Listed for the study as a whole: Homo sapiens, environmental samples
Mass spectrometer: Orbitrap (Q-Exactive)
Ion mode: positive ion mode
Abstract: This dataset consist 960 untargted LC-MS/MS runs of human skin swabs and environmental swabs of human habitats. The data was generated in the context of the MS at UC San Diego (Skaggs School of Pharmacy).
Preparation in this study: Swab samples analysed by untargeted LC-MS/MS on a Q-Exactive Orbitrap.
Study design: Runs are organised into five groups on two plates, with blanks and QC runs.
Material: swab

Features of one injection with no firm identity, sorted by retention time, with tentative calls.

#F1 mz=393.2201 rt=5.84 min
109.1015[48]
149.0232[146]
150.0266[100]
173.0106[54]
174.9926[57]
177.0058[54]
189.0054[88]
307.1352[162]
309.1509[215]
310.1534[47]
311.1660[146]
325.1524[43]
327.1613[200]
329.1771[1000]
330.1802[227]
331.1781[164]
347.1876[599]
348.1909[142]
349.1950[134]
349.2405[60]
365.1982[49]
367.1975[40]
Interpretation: Likely calcium adduct ion: CaC15H37N4O3S+.

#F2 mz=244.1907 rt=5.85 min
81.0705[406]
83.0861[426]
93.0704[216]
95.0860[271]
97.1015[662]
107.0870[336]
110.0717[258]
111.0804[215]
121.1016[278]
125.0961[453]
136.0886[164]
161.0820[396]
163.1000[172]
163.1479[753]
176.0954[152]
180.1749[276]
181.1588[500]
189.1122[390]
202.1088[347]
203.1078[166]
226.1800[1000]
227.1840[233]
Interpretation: Likely formula C13H25NO3 ([M+H]+, ion C13H26NO3+). Class: Fatty Acyls.
Ranked candidates for C13H25NO3 [M+H]+: 13-amino-13-oxotridecanoic acid, NC(=O)CCCCCCCCCCCC(=O)O (in silico): 14% | not listed: 86%
Fragment ions: 81.0705 = C6H9+ | 83.0861 = C6H11+ | 93.0704 = C7H9+ | 95.0860 = C7H11+ | 97.1015 = C7H13+ | 111.0804 = C7H11O+ | 121.1016 = C9H13+ | 125.0961 = C8H13O+ | 163.1479 = C12H19+ (CH7NO3 lost) | 180.1749 = C12H22N+ (CH2O2 + H2O lost) | 181.1588 = C12H21O+ (CH5NO2 lost) | 226.1800 = C13H24NO2+ (H2O lost)

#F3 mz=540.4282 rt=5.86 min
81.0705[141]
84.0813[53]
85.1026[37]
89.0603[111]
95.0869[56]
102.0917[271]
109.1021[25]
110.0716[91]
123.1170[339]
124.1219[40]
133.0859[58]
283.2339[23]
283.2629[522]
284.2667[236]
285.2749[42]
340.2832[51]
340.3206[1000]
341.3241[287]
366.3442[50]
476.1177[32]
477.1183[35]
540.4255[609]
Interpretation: Likely formula C31H57NO6 ([M+H]+, ion C31H58NO6+).

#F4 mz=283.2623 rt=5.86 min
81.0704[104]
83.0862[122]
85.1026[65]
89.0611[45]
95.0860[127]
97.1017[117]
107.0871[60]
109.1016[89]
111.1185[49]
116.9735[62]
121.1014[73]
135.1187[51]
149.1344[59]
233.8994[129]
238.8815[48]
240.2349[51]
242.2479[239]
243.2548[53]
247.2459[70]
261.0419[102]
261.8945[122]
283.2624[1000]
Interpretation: Ion formula C18H35O2+; adduct and structure open. A better scan would help confirm this.

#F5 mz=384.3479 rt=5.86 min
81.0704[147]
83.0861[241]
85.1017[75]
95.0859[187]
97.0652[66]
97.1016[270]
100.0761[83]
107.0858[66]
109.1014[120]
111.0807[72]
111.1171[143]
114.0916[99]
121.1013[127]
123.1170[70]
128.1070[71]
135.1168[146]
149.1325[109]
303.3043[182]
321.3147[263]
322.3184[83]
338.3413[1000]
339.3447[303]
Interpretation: Ion formula C23H46NO3+; adduct and structure open.

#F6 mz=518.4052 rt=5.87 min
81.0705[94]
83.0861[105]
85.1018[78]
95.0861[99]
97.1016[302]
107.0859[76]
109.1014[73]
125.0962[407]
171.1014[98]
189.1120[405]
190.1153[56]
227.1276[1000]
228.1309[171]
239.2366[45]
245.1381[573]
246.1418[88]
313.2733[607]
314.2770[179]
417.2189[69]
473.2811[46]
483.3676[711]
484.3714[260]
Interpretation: Ion formula probably C28H56NO7+.
Fragment ions: 81.0705 = C6H9+ | 83.0861 = C6H11+ | 85.1018 = C6H13+ | 95.0861 = C7H11+ | 97.1016 = C7H13+ | 107.0859 = C8H11+ | 109.1014 = C8H13+ | 125.0962 = C8H13O+ | 171.1014 = C9H15O3+ | 189.1120 = C9H17O4+ | 227.1276 = C12H19O4+ | 239.2366 = C16H31O+ | 245.1381 = C12H21O5+

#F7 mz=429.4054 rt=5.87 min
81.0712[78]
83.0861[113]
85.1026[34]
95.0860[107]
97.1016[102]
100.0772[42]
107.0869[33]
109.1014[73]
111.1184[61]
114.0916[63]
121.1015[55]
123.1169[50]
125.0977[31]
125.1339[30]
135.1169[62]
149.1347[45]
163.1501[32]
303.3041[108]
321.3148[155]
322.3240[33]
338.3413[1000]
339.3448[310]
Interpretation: Small ions: 135.1169 C10H15+, 123.1169 C9H15+, 121.1015 C9H13+, 114.0916 C6H12NO+, 109.1014 C8H13+, 97.1016 C7H13+, 95.0860 C7H11+, 83.0861 C6H11+.

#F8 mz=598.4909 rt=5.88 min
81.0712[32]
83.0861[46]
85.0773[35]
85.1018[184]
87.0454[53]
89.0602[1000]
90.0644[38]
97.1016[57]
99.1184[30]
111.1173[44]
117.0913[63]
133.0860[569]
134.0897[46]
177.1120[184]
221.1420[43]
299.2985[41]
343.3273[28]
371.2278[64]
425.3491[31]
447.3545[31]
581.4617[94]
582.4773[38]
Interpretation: [M+NH4]+ of C31H64O9; a weak lead is CCCCCCCCCCCCCCCOCCOCCOCCOCCOCCOCCOCCOCCO or something close to it. Class: Organooxygen compounds.
Ranked candidates for C31H64O9 [M+NH4]+: CCCCCCCCCCCCCCCOCCOCCOCCOCCOCCOCCOCCOCCO: 67% | not listed: 33%
Fragment ions: 83.0861 = C6H11+ | 85.1018 = C6H13+ | 97.1016 = C7H13+ | 111.1173 = C8H15+ | 117.0913 = C6H13O2+ | 371.2278 = C16H35O9+

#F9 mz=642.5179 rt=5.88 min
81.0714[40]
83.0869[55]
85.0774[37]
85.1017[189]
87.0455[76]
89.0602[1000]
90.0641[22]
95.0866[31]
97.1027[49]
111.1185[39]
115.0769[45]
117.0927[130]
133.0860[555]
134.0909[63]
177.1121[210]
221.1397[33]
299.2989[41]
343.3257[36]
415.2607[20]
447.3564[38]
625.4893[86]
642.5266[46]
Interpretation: [M+NH4]+ of C33H68O10; a weak lead is CCCCCCCCCCCCCCCOCCOCCOCCOCCOCCOCCOCCOCCOCCO or something close to it. Class: Organooxygen compounds.
Ranked candidates for C33H68O10 [M+NH4]+: CCCCCCCCCCCCCCCOCCOCCOCCOCCOCCOCCOCCOCCOCCO: 51% | not listed: 49%
Fragment ions: 85.1017 = C6H13+ | 89.0602 = C4H9O2+ | 133.0860 = C6H13O3+ | 177.1121 = C8H17O4+ | 625.4893 = C33H69O10+ (NH3 lost)

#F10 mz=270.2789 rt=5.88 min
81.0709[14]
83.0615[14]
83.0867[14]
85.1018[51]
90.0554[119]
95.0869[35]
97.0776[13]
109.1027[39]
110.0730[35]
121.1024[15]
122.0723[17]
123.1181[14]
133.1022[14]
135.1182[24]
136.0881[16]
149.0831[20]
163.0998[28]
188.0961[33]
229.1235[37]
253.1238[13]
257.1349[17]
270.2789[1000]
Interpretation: Ion formula C17H36NO+; adduct and structure open. A better scan would help confirm this.

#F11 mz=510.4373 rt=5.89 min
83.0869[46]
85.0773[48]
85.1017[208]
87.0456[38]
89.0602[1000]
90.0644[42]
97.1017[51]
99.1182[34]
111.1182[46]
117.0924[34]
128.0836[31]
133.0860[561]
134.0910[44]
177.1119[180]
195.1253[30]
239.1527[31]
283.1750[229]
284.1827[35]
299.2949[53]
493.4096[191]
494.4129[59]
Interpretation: [M+NH4]+ of C27H56O7; a weak lead is CCCCCCCCCCCCCCCOCCOCCOCCOCCOCCOCCO or something close to it. Class: Organooxygen compounds.
Ranked candidates for C27H56O7 [M+NH4]+: CCCCCCCCCCCCCCCOCCOCCOCCOCCOCCOCCO: 51% | not listed: 49%
Fragment ions: 85.1017 = C6H13+ | 97.1017 = C7H13+ | 283.1750 = C12H27O7+ | 493.4096 = C27H57O7+ (NH3 lost)

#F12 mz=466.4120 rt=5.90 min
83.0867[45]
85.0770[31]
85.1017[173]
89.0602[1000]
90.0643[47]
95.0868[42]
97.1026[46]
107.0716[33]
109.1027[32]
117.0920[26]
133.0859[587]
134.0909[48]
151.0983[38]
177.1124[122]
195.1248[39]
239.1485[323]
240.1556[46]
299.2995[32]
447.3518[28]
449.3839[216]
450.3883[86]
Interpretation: [M+NH4]+ of C25H52O6; a weak lead is CCCCCCCCCCCCCCCOCCOCCOCCOCCOCCO or something close to it. Class: Organooxygen compounds.
Ranked candidates for C25H52O6 [M+NH4]+: CCCCCCCCCCCCCCCOCCOCCOCCOCCOCCO: 54% | not listed: 46%
Fragment ions: 83.0867 = C6H11+ | 85.1017 = C6H13+ | 239.1485 = C10H23O6+ | 449.3839 = C25H53O6+ (NH3 lost)

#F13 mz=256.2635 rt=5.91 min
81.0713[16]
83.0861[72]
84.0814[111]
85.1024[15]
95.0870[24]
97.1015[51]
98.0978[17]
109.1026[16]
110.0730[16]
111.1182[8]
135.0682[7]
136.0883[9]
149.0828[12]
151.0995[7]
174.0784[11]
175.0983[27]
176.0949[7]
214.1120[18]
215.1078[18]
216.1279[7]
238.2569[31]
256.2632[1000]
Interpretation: Ion formula C16H34NO+; adduct and structure open. A better scan would help confirm this.
Fragment ions: 83.0861 = C6H11+ | 84.0814 = C5H10N+ | 85.1024 = C6H13+ | 97.1015 = C7H13+ | 256.2632 = C16H34NO+ precursor

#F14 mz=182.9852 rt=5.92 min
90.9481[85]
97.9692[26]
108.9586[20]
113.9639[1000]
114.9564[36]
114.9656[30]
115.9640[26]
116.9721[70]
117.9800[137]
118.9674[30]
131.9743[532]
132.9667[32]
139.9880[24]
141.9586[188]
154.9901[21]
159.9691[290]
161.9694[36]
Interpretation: Likely inorganic or metal-containing ion.

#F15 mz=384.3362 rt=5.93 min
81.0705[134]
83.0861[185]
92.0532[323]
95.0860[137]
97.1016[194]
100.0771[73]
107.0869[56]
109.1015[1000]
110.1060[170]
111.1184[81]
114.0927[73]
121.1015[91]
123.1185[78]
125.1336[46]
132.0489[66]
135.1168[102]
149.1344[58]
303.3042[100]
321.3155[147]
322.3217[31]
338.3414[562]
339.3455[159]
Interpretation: Small ions: 135.1168 C10H15+, 121.1015 C9H13+, 109.1015 C8H13+, 97.1016 C7H13+, 95.0860 C7H11+, 83.0861 C6H11+, 81.0705 C6H9+.

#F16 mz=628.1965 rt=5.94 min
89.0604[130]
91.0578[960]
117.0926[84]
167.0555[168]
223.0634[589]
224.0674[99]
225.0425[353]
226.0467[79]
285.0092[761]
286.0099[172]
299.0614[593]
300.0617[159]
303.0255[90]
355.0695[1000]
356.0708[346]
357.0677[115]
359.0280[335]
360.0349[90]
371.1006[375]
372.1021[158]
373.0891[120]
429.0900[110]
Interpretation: Likely siloxane background ion.

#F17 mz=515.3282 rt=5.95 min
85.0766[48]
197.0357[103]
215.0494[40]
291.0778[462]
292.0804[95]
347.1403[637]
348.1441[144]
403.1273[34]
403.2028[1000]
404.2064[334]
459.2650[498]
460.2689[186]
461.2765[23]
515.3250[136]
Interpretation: Likely formula C31H47O4P ([M+H]+, ion C31H48O4P+).

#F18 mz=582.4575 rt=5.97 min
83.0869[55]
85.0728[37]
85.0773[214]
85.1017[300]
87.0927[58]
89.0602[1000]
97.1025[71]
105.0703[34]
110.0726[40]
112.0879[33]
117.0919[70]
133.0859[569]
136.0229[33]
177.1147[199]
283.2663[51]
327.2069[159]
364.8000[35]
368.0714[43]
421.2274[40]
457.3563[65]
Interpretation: [M+NH4]+ of C30H60O9; a weak lead is CCCCCCCCCCCCCCCC(=O)OCCOCCOCCOCCOCCOCCOCCO or something close to it. Class: Fatty Acyls. A better scan would help confirm this.
Ranked candidates for C30H60O9 [M+NH4]+: CCCCCCCCCCCCCCCC(=O)OCCOCCOCCOCCOCCOCCOCCO: 70% | not listed: 30%
Fragment ions: 85.1017 = C6H13+ | 89.0602 = C4H9O2+ | 117.0919 = C6H13O2+ | 133.0859 = C6H13O3+ | 177.1147 = C11H15NO+•

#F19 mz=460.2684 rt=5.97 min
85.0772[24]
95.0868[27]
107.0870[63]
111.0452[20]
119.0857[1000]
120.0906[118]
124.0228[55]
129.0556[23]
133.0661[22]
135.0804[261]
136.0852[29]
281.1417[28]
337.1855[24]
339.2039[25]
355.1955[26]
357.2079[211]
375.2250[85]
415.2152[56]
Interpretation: Ion formula probably C26H38NO6+. A better scan would help confirm this.
Fragment ions: 119.0857 = C9H11+ | 135.0804 = C9H11O+ | 357.2079 = C22H29O4+

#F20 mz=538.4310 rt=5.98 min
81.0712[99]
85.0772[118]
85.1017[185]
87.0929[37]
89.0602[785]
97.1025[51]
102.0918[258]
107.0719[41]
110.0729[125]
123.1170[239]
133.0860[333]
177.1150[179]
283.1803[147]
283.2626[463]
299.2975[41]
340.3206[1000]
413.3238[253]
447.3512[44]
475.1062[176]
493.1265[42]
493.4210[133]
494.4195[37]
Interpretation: Ion formula probably C28H60NO8+. A better scan would help confirm this.

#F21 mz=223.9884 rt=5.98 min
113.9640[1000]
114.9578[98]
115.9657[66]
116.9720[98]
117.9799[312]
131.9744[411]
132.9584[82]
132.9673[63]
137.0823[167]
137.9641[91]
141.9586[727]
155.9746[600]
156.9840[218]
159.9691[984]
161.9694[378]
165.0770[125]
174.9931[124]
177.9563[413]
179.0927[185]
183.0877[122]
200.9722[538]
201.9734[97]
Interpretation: Likely inorganic or metal-containing ion.

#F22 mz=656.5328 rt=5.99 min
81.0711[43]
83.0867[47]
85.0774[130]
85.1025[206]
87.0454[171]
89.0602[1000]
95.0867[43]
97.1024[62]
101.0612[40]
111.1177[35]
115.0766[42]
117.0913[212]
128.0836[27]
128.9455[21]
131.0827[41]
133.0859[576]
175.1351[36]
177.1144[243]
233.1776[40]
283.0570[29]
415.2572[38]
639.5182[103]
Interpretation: Ion formula probably C34H74NO10+. Class: Organooxygen compounds. A better scan would help confirm this.
Fragment ions: 83.0867 = C6H11+ | 95.0867 = C7H11+ | 115.0766 = C6H11O2+ | 117.0913 = C6H13O2+
